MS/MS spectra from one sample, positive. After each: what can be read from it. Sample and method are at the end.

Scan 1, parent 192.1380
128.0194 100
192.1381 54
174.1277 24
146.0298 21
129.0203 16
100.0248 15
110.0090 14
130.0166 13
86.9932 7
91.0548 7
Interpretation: Ion formula C12H18NO+; adduct and structure open. Another ion of the same compound would help confirm this. Much of the strong signal is not assigned to this ion. Collision energy 35.

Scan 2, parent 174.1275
174.1277 100 C12H16N+ (precursor)
117.0701 51 C9H9+ (loss of C3H7N)
91.0548 42 C7H7+ (loss of C5H9N)
105.0703 14 C8H9+ (loss of C4H7N)
119.0746 14
115.0557 13
132.0810 13 C9H10N+ (loss of C3H6)
129.0715 9
142.0791 6
109.1025 4
Interpretation: Likely formula C12H15N ([M+H]+, ion C12H16N+). Estimated probability 0.88. Collision energy 35.

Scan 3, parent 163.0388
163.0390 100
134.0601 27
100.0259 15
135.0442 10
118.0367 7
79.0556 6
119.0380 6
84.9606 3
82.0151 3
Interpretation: Tentative composition C9H7O3+. Collision energy 35.

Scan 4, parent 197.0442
179.0340 100 C9H7O4+ (loss of H2O)
180.0374 12
74.0973 9
125.0028 6
Interpretation: Tentative composition C9H9O5+. Estimated probability 0.68. Collision energy 35.
Structure candidates for C9H8O5 [M+H]+, most likely first: 4,6-dihydroxy-2-methoxybenzene-1,3-dicarbaldehyde, COc1c(C=O)c(O)cc(O)c1C=O, p=7%; 5-methoxy-1,3-benzodioxole-4-carboxylic acid, COc1ccc2c(c1C(=O)O)OCO2, p=3%; not listed, p=90%

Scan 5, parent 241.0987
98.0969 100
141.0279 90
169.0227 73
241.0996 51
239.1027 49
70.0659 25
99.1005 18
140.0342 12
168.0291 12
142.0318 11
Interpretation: No confident formula. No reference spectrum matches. Collision energy 35.

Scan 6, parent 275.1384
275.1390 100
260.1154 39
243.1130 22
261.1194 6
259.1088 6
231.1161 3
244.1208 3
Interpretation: Precursor loses CH4O to 243.1130. Tentative formulas, best first: C15H19N2O3+ (66% of fragment height). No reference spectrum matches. Collision energy 35.

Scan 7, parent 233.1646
192.1380 100 C12H18NO+ (loss of C2H3N)
174.1276 30 C12H16N+ (loss of C2H5NO)
193.1416 16
117.0700 14 C9H9+ (loss of C5H12N2O)
91.0547 14 C7H7+ (loss of C7H14N2O)
132.0808 5 C9H10N+ (loss of C5H11NO)
175.1311 5
119.0731 4
105.0702 4 C8H9+ (loss of C6H12N2O)
Interpretation: Tentative composition C14H21N2O+. Estimated probability 0.81. Collision energy 35.

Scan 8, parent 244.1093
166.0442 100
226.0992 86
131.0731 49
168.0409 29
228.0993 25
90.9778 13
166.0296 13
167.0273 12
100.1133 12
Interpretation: Tentative composition C12H19ClNO2+. Another ion of the same compound would help confirm this. Much of the strong signal is not assigned to this ion. Collision energy 35.

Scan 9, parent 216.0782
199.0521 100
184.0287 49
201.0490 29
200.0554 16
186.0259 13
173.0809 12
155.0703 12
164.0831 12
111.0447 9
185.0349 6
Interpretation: Precursor loses NH3 to 199.0521. Tentative formulas, best first: C9H15NO3P+ (55% of fragment height); C10H15ClNO2+ (41% of fragment height). If right, neutral C9H14NO3P, [M+H]+. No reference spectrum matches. Collision energy 35.

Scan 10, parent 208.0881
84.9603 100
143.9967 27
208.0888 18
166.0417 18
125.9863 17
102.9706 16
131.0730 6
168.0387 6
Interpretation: Tentative composition C12H15ClN+. Another ion of the same compound would help confirm this. Much of the strong signal is not assigned to this ion. Collision energy 35.

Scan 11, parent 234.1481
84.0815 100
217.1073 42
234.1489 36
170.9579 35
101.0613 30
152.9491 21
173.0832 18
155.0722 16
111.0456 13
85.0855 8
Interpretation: Ion formula C14H20NO2+; adduct and structure open. Collision energy 35.

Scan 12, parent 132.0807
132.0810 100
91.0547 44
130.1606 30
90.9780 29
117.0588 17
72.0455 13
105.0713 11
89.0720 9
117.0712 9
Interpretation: Ion formula C9H10N+; adduct and structure open. May be an in-source fragment. Collision energy 35.

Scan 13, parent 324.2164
114.1281 100 C7H16N+
324.2167 20 C18H30NO4+ (precursor)
72.0822 10
115.1326 4
Interpretation: Tentative composition C18H30NO4+. Estimated probability 0.63. Collision energy 35.

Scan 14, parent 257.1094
171.0251 100 C8H5F2O2+ from *Cc1ccc2c(c1)OC(F)(F)O2
257.1094 42 C12H15F2N2O2+ (precursor)
172.0287 12
85.0766 6 C4H9N2+ from *N1CCNCC1
Interpretation: [M+H]+ of C12H14F2N2O2, probably 1-[(2,2-difluoro-1,3-benzodioxol-5-yl)methyl]piperazine, FC1(F)Oc2ccc(CN3CCNCC3)cc2O1. Likely class: Benzodioxoles. Estimated probability 0.72. Collision energy 35.
Structure candidates for C12H14F2N2O2 [M+H]+, most likely first: 1-[(2,2-difluoro-1,3-benzodioxol-5-yl)methyl]piperazine, FC1(F)Oc2ccc(CN3CCNCC3)cc2O1, p=72%; not listed, p=28%

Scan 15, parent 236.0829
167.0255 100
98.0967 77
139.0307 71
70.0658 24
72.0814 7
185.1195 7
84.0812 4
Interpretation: Tentative formulas, best first: C13H15ClNO+ (79% of fragment height); C12H15NO2P+ (74% of fragment height). If right, neutral C13H14ClNO, [M+H]+. Under C13H15ClNO+: assigned ions: 167.0255 C9H8ClO+, 139.0307 C8H8Cl+, 98.0967 C6H12N+, 84.0812 C5H10N+, 72.0814 C4H10N+, 70.0658 C4H8N+. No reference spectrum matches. Collision energy 35.

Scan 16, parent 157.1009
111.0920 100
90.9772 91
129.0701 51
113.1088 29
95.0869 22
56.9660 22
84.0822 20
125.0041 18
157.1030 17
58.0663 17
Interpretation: Precursor loses C2H4 to 129.0701. Small ions: 129.0701 C10H9+. No confident formula. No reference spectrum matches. Collision energy 35.

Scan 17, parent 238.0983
238.0993 100 C13H17ClNO+ (precursor)
98.0969 31 C6H12N+ (loss of C7H5ClO)
139.0312 24 C8H8Cl+ (loss of C5H9NO)
167.0258 23 C9H8ClO+ (loss of C4H9N)
70.0659 9 C4H8N+ (loss of C9H9ClO)
169.0229 7
141.0286 7
141.0299 4
169.0255 4
168.0293 3
Interpretation: [M+H]+ of C13H16ClNO; best candidate, uncertain: 1-(4-chlorophenyl)-2-pyrrolidin-1-ylpropan-1-one, CC(C(=O)c1ccc(Cl)cc1)N1CCCC1. Likely class: Organooxygen compounds. Estimated probability 0.57. Collision energy 35.
Structure candidates for C13H16ClNO [M+H]+, most likely first: 1-(4-chlorophenyl)-2-pyrrolidin-1-ylpropan-1-one, CC(C(=O)c1ccc(Cl)cc1)N1CCCC1, p=57%; 1-(3-chlorophenyl)-2-pyrrolidin-1-ylpropan-1-one, CC(C(=O)c1cccc(Cl)c1)N1CCCC1, p=7%; not listed, p=36%

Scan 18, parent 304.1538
182.1176 100 C10H16NO2+ (loss of C7H6O2)
304.1547 60 C17H22NO4+ (precursor)
90.9779 30
105.0349 17
Interpretation: [M+H]+ of C17H21NO4; a weak lead is Cocaine, COC(=O)C1C(OC(=O)c2ccccc2)CC2CCC1N2C or something close to it. Likely class: Benzene and substituted derivatives. Estimated probability 0.64. Collision energy 35.
Structure candidates for C17H21NO4 [M+H]+, most likely first: Cocaine, COC(=O)C1C(OC(=O)c2ccccc2)CC2CCC1N2C, p=32%; CCOC(=O)C1C2CCC(CC1OC(=O)c1ccccc1)N2, p=6%; not listed, p=62%

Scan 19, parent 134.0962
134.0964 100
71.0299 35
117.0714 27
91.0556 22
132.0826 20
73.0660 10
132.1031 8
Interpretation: Tentative composition C9H12N+. This spectrum alone may not be enough to confirm it. Collision energy 35.

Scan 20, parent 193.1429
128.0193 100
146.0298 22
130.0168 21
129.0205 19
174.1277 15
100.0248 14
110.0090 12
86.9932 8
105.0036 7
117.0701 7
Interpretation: No confident formula. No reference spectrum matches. Collision energy 35.

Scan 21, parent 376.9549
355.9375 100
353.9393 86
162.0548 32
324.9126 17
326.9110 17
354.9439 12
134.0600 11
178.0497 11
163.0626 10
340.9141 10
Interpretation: Likely inorganic or metal-containing ion. Estimated probability 0.80. Collision energy 35.

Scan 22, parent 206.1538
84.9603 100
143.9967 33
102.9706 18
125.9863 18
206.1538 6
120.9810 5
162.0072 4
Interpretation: Tentative composition C13H20NO+. This spectrum alone may not be enough to confirm it. Much of the strong signal is not assigned to this ion. Collision energy 35.

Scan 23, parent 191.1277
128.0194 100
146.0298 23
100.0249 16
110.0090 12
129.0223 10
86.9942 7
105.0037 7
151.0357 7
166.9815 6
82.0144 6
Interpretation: Tentative composition C9H19O4+. This spectrum alone may not be enough to confirm it. Much of the strong signal is not assigned to this ion. Collision energy 35.

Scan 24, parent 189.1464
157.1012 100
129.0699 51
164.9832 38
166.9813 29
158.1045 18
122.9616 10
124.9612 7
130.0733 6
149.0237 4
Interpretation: No confident formula. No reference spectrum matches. Collision energy 35.

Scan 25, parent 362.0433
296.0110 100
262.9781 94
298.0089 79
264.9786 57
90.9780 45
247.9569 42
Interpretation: Likely inorganic or metal-containing ion. Estimated probability 0.65. Collision energy 35.

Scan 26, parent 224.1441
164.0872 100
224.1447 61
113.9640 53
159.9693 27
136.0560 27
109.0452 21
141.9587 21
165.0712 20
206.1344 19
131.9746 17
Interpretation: Precursor loses H2O to 206.1344, C3H9N to 165.0712. No confident formula. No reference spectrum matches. Collision energy 35.

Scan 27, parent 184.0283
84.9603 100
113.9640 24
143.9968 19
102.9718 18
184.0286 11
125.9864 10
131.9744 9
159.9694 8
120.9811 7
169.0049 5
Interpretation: Likely inorganic or metal-containing ion. Estimated probability 0.80. Collision energy 35.

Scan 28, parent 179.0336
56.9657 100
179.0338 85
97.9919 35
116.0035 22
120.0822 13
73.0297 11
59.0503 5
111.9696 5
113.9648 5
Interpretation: Reads as calcium adduct ion (CaC3H11N2O4+). Estimated probability 0.54. Collision energy 35.

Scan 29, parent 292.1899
292.1909 100 C17H26NO3+ (precursor)
151.0755 74 C9H11O2+ (loss of C8H15NO)
126.1280 72 C8H16N+ (loss of C9H10O3)
221.1173 43 C13H17O3+ (loss of C4H9N)
165.0548 25 C9H9O3+ (loss of C8H17N)
222.1205 8
152.0788 7
127.1315 7
193.1254 6
190.1017 5
Interpretation: [M+H]+ of C17H25NO3; best candidate, uncertain: 3,4-Dimethoxy-alpha-pvp, CCCC(C(=O)c1ccc(OC)c(OC)c1)N1CCCC1. Likely class: Organooxygen compounds. Estimated probability 0.57. Collision energy 35.
Structure candidates for C17H25NO3 [M+H]+, most likely first: 3,4-Dimethoxy-alpha-pvp, CCCC(C(=O)c1ccc(OC)c(OC)c1)N1CCCC1, p=57%; not listed, p=43%

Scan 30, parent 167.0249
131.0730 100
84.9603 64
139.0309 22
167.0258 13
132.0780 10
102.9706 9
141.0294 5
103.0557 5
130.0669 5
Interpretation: Precursor loses CO to 139.0309. No confident formula. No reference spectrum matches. Collision energy 35.
